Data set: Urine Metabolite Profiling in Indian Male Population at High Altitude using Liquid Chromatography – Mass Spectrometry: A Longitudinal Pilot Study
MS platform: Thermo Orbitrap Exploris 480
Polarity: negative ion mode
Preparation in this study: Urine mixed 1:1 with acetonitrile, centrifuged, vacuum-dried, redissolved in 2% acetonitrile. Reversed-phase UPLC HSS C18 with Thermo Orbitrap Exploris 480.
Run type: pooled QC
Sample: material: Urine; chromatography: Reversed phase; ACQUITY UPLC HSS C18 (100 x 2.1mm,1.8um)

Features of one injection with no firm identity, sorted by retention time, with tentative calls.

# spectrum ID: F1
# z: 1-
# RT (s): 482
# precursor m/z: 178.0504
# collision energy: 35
134.0608,100 C8H8NO- (loss of CO2)
135.0812,50
178.0503,48 C9H8NO3- (precursor)
135.0635,7
77.0395,4
56.0141,3
Call: The ion is C9H8NO3-. This scan alone may not settle the call. Estimated probability 0.98.

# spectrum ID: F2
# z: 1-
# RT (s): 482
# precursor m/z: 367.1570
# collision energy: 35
367.1573,100 C19H27O5S- (precursor)
96.9598,47 HO4S-
Call: Tentatively dehydroepiandrosterone sulfate, CC12CCC3C(CC=C4CC(OS(=O)(=O)O)CCC43C)C1CCC2=O (C19H28O5S, [M-H]-). Estimated probability 0.58.
Possible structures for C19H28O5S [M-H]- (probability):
dehydroepiandrosterone sulfate, CC12CCC3C(CC=C4CC(OS(=O)(=O)O)CCC43C)C1CCC2=O: 58%
CC1CC2C(CC=C3CC(OS(=O)(=O)O)CCC32C)C2CCC(=O)C12: 7%
testosterone sulfate, CC12CCC(=O)C=C1CCC1C2CCC2(C)C(OS(=O)(=O)O)CCC12: 5%
none of these: 30%

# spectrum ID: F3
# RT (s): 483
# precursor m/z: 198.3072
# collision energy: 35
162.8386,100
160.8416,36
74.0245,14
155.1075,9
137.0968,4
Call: Not annotated.

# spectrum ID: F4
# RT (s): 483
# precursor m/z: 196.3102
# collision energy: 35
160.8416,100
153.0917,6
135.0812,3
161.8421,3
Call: Likely inorganic or metal-containing ion. This scan alone may not settle the call. Estimated probability 0.78.

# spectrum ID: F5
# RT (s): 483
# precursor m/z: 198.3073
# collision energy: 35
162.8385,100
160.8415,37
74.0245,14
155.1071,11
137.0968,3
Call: No annotation.

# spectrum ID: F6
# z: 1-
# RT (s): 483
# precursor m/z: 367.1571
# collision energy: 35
367.1573,100 C19H27O5S- (precursor)
96.9598,49 HO4S-
Call: Tentatively dehydroepiandrosterone sulfate, CC12CCC3C(CC=C4CC(OS(=O)(=O)O)CCC43C)C1CCC2=O (C19H28O5S, [M-H]-). Likely class: Steroids and steroid derivatives. Estimated probability 0.58.
Possible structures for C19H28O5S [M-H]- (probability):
dehydroepiandrosterone sulfate, CC12CCC3C(CC=C4CC(OS(=O)(=O)O)CCC43C)C1CCC2=O: 58%
CC1CC2C(CC=C3CC(OS(=O)(=O)O)CCC32C)C2CCC(=O)C12: 7%
testosterone sulfate, CC12CCC(=O)C=C1CCC1C2CCC2(C)C(OS(=O)(=O)O)CCC12: 5%
none of these: 30%

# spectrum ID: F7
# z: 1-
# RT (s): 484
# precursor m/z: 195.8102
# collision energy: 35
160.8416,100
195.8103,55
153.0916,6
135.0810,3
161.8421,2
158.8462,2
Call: Likely inorganic or metal-containing ion. This scan alone may not settle the call. Estimated probability 0.78.

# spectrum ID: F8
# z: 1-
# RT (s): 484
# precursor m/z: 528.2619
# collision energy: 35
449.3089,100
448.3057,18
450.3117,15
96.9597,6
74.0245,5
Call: Likely formula C26H43NO8S ([M-H]-, ion C26H42NO8S-). Some main peaks are unassigned, so the spectrum may be mixed.

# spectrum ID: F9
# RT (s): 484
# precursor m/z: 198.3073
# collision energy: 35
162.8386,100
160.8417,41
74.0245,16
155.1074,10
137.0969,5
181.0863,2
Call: No annotation.

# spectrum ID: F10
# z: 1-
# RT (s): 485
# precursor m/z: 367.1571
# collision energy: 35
367.1573,100 C19H27O5S- (precursor)
96.9598,46 HO4S-
113.0244,1
191.1435,1
Call: Tentatively dehydroepiandrosterone sulfate, CC12CCC3C(CC=C4CC(OS(=O)(=O)O)CCC43C)C1CCC2=O (C19H28O5S, [M-H]-). Estimated probability 0.58.
Possible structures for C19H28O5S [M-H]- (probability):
dehydroepiandrosterone sulfate, CC12CCC3C(CC=C4CC(OS(=O)(=O)O)CCC43C)C1CCC2=O: 58%
CC1CC2C(CC=C3CC(OS(=O)(=O)O)CCC32C)C2CCC(=O)C12: 7%
testosterone sulfate, CC12CCC(=O)C=C1CCC1C2CCC2(C)C(OS(=O)(=O)O)CCC12: 5%
none of these: 30%

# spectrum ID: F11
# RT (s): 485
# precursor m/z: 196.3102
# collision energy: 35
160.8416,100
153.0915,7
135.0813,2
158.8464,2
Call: Likely inorganic or metal-containing ion. Estimated probability 0.80.

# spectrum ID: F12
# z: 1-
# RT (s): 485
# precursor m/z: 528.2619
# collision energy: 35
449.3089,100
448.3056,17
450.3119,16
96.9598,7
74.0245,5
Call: Likely formula C26H43NO8S ([M-H]-, ion C26H42NO8S-). Some main peaks are unassigned, so the spectrum may be mixed.

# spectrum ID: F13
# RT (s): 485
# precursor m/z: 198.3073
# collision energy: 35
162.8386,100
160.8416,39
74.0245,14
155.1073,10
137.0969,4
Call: Not annotated.

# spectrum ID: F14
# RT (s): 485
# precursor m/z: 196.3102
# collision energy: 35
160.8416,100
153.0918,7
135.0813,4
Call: Likely inorganic or metal-containing ion. This scan alone may not settle the call. Estimated probability 0.78.

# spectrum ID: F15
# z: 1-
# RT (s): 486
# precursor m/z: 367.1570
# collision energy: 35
367.1575,100 C19H27O5S- (precursor)
96.9598,47 HO4S- hydrogen sulfate
279.0679,1
Call: [M-H]- of C19H28O5S, probably dehydroepiandrosterone sulfate, CC12CCC3C(CC=C4CC(OS(=O)(=O)O)CCC43C)C1CCC2=O. Estimated probability 0.72.
Possible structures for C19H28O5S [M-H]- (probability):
dehydroepiandrosterone sulfate, CC12CCC3C(CC=C4CC(OS(=O)(=O)O)CCC43C)C1CCC2=O: 72%
CC1CC2C(CC=C3CC(OS(=O)(=O)O)CCC32C)C2CCC(=O)C12: 6%
CC12CCCCC1=CCC1C2CCC2(COS(=O)(=O)O)C(=O)CCC12: 4%
none of these: 18%

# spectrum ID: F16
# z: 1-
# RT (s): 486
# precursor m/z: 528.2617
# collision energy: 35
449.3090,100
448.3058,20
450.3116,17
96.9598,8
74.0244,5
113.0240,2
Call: Likely formula C26H43NO8S ([M-H]-, ion C26H42NO8S-). Some main peaks are unassigned, so the spectrum may be mixed.
